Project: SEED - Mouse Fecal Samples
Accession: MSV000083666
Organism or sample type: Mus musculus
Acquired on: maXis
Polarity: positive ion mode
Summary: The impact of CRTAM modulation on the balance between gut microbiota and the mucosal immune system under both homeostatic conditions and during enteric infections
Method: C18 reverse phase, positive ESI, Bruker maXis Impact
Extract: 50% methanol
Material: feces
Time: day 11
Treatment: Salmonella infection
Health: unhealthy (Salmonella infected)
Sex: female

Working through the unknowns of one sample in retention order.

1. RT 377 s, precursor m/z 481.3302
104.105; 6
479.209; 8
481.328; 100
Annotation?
Ion formula probably C29H46NaO4+. Another ion of the same compound would help confirm this.

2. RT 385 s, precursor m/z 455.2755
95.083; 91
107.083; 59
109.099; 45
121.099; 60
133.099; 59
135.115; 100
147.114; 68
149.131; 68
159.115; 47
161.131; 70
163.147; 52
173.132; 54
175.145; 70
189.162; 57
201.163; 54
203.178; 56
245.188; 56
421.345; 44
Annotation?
By mass alone: 163.147 C12H19+, 161.131 C12H17+, 159.115 C12H15+. Formula candidates: C28H39O5+, score 0.31; C21H44O8P+, score 0.29.

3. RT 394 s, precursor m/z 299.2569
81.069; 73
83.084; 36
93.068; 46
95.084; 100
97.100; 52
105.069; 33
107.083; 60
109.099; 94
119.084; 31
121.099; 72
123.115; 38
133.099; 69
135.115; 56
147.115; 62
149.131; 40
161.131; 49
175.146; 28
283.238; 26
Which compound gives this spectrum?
Tentatively the lipid FA 18:1;O (C18H34O3, [M+H]+).
Peaks: m/z 161.131 C12H17+; m/z 149.131 C11H17+; m/z 147.115 C11H15+; m/z 135.115 C10H15+; m/z 133.099 C10H13+; m/z 123.115 C9H15+; m/z 121.099 C9H13+; m/z 119.084 C9H11+; m/z 109.099 C8H13+; m/z 107.083 C8H11+; m/z 105.069 C8H9+; m/z 97.100 C7H13+; m/z 95.084 C7H11+; m/z 93.068 C7H9+; m/z 83.084 C6H11+; m/z 81.069 C6H9+

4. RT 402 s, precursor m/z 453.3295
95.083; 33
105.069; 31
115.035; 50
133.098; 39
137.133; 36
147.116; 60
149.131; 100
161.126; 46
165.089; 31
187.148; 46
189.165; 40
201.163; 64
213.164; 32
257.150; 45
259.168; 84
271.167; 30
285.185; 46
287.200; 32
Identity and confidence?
By mass alone: 149.131 C11H17+, 105.069 C8H9+.

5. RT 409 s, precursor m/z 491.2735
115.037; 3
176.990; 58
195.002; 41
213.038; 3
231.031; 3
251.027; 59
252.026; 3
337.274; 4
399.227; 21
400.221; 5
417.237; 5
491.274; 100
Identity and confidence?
Ion formula C22H45NaO8P+; adduct and structure open.

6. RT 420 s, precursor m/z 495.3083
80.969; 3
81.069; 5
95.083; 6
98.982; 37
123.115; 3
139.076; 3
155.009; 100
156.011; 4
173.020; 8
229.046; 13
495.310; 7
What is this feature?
Likely formula C24H47O8P ([M+H]+, ion C24H48O8P+). Class: Glycerophospholipids.
Peaks: m/z 173.020 C3H10O6P+; m/z 155.009 C3H8O5P+; m/z 98.982 H4O4P+; m/z 95.083 C7H11+; m/z 81.069 C6H9+

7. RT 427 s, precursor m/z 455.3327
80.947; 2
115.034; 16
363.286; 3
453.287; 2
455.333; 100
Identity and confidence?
Ion formula probably C24H48NaO6+.
Peaks: m/z 455.333 precursor; m/z 115.034 C3H8NaO3+

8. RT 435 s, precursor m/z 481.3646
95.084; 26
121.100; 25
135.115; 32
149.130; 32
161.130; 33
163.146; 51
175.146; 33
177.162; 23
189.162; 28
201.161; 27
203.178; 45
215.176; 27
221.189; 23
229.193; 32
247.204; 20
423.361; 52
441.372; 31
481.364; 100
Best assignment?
Likely formula C30H50O3 ([M+Na]+, ion C30H50NaO3+).
Peaks: m/z 481.364 precursor; m/z 423.361 C30H47O+; m/z 247.204 C17H27O+; m/z 229.193 C17H25+; m/z 221.189 C15H25O+; m/z 203.178 C15H23+; m/z 189.162 C14H21+; m/z 177.162 C13H21+; m/z 175.146 C13H19+; m/z 163.146 C12H19+; m/z 161.130 C12H17+; m/z 149.130 C11H17+; m/z 135.115 C10H15+; m/z 121.100 C9H13+; m/z 95.084 C7H11+

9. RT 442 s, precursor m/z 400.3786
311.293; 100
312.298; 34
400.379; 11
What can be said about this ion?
Ion formula C24H50NO3+; adduct and structure open. This scan alone may not settle the call.
Possible structures for C24H50NO3 [M]+ (probability): 2-hydroxyethyl-dimethyl-(2-octadecanoyloxyethyl)azanium, CCCCCCCCCCCCCCCCCC(=O)OCC[N+](C)(C)CCO (0.42); not listed (0.58)
Peaks: m/z 311.293 C20H39O2+

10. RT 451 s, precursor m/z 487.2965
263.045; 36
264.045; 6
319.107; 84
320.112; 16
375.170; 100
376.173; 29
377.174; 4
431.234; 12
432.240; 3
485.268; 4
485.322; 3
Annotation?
[M+H]+ of C29H43O4P; best candidate, uncertain: CC(C)(C)c1cc2c(c(C(C)(C)C)c1)OP(=O)(O)Oc1c(cc(C(C)(C)C)cc1C(C)(C)C)C2. Class: Organic phosphoric acids and derivatives.
Possible structures for C29H43O4P [M+H]+ (probability): CC(C)(C)c1cc2c(c(C(C)(C)C)c1)OP(=O)(O)Oc1c(cc(C(C)(C)C)cc1C(C)(C)C)C2 (0.58); not listed (0.42)
Peaks: m/z 375.170 C21H28O4P+; m/z 319.107 C17H20O4P+

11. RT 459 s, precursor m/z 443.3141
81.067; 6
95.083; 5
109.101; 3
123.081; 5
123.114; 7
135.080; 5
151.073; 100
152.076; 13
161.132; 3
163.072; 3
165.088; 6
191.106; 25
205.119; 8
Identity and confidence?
Tentatively CC(=CCCC1(C)CCc2c(C)c(O)cc(C)c2O1)CCC=C(C)CCCC(C)C(=O)O or a related isomer (C28H42O4, [M+H]+). Class: Prenol lipids.
Possible structures for C28H42O4 [M+H]+ (probability): CC(=CCCC1(C)CCc2c(C)c(O)cc(C)c2O1)CCC=C(C)CCCC(C)C(=O)O (0.08); COc1cc(C)c2c(c1)CCC(C)(CCC=C(C)CCC=C(C)CCCC(C)C(=O)O)O2 (0.08); CC(=CCCC1(C)CCc2cc(O)c(C)c(C)c2O1)CCC=C(C)CCCC(C)C(=O)O (in silico) (0.07); COC(=O)C(C)CCCC(C)=CCCC(C)=CCCC1(C)CCc2cc(O)cc(C)c2O1 (0.04); not listed (0.73)
Peaks: m/z 205.119 C13H17O2+; m/z 191.106 C12H15O2+; m/z 165.088 C10H13O2+; m/z 151.073 C9H11O2+; m/z 135.080 C9H11O+; m/z 123.114 C9H15+; m/z 81.067 C6H9+

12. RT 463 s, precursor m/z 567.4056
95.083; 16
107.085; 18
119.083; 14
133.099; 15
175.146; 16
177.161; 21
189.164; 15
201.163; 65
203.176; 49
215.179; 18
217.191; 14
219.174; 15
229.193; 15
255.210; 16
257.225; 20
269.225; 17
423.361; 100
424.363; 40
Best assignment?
Ion formula probably C36H55O5+.
Possible structures for C36H56O6 [M+H-H2O]+ (probability): CC1=C(O)C(=O)CC(OC2CC(C)(C)CC3C4=CCC5C6(C)CCC(O)C(C)(CO)C6CCC5(C)C4(C)CCC23C)O1 (0.14); not listed (0.86)
Peaks: m/z 423.361 C30H47O+; m/z 269.225 C20H29+; m/z 257.225 C19H29+; m/z 255.210 C19H27+; m/z 229.193 C17H25+; m/z 217.191 C16H25+; m/z 203.176 C15H23+; m/z 201.163 C15H21+; m/z 177.161 C13H21+; m/z 175.146 C13H19+; m/z 133.099 C10H13+; m/z 119.083 C9H11+; m/z 107.085 C8H11+; m/z 95.083 C7H11+

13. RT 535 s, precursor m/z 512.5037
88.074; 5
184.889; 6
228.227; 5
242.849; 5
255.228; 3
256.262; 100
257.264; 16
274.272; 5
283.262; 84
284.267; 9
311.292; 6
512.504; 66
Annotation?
Formula candidates: C32H66NO3+, score 0.71. If right, neutral C32H65NO3, [M+H]+. If C32H66NO3+: peaks explained: 311.292 C20H39O2+, 283.262 C18H35O2+, 274.272 C16H36NO2+, 256.262 C16H34NO+, 88.074 C4H10NO+.

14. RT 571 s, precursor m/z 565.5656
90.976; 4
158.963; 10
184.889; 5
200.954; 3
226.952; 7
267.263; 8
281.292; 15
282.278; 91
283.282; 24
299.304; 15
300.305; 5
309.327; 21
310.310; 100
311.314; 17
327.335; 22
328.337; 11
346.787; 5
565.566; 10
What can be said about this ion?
[M+H]+ of C36H72N2O2; probably N-[2-(hexadecanoylamino)ethyl]octadecanamide, CCCCCCCCCCCCCCCCCC(=O)NCCNC(=O)CCCCCCCCCCCCCCC or a near isomer.
Possible structures for C36H72N2O2 [M+H]+ (probability): N-[2-(hexadecanoylamino)ethyl]octadecanamide, CCCCCCCCCCCCCCCCCC(=O)NCCNC(=O)CCCCCCCCCCCCCCC (0.72); not listed (0.28)
Peaks: m/z 565.566 precursor; m/z 327.335 C20H43N2O+; m/z 310.310 C20H40NO+; m/z 299.304 C18H39N2O+; m/z 282.278 C18H36NO+; m/z 281.292 C18H37N2+; m/z 267.263 C18H35O+

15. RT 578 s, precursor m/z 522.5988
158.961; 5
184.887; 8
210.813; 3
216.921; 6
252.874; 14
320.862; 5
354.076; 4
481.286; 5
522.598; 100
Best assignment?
Reads as inorganic or metal-containing ion.

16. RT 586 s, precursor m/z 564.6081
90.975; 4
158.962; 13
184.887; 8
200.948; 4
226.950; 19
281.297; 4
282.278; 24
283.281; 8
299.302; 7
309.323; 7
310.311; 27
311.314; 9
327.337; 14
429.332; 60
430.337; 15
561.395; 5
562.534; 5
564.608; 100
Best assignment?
Reads as inorganic or metal-containing ion. This scan alone may not settle the call.

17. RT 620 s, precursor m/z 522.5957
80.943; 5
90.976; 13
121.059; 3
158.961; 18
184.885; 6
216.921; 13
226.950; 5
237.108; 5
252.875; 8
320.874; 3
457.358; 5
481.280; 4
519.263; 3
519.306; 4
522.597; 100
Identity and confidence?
Reads as inorganic or metal-containing ion.

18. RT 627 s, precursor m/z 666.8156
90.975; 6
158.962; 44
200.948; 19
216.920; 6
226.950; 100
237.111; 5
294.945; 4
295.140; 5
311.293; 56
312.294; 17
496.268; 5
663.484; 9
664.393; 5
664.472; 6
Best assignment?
Reads as inorganic or metal-containing ion.

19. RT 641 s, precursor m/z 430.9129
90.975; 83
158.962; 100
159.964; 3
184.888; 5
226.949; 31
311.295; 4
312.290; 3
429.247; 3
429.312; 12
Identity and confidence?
Likely salt cluster ion: C6H6O12Na7+.

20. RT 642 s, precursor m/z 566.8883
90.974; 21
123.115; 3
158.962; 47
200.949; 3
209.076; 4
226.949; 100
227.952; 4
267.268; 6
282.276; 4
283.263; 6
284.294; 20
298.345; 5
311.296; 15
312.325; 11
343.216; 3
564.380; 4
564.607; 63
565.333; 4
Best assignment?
Reads as inorganic or metal-containing ion.

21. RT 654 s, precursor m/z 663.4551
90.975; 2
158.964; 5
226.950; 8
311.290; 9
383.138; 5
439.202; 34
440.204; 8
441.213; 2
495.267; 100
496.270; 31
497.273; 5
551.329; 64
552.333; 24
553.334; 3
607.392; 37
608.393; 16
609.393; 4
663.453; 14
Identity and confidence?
Ion formula probably C42H64O4P+. This scan alone may not settle the call.

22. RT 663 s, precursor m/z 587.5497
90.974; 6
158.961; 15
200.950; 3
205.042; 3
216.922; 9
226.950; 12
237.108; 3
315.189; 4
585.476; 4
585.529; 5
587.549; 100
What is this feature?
Reads as inorganic or metal-containing ion.

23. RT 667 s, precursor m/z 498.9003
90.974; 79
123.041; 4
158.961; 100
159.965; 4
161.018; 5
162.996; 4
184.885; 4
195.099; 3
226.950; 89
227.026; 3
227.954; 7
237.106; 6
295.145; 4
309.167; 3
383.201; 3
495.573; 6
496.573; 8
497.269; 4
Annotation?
Likely salt cluster ion: C7H3O10F6Na6+.

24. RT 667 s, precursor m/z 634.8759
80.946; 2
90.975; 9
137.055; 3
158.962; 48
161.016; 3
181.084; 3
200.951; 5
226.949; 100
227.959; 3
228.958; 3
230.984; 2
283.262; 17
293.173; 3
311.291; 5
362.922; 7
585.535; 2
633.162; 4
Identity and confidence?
Reads as inorganic or metal-containing ion.

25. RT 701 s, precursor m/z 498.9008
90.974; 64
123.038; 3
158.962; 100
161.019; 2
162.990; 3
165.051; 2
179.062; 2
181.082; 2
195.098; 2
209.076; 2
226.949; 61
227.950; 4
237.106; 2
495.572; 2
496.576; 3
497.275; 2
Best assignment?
Likely salt cluster ion: C7H3O10F6Na6+.
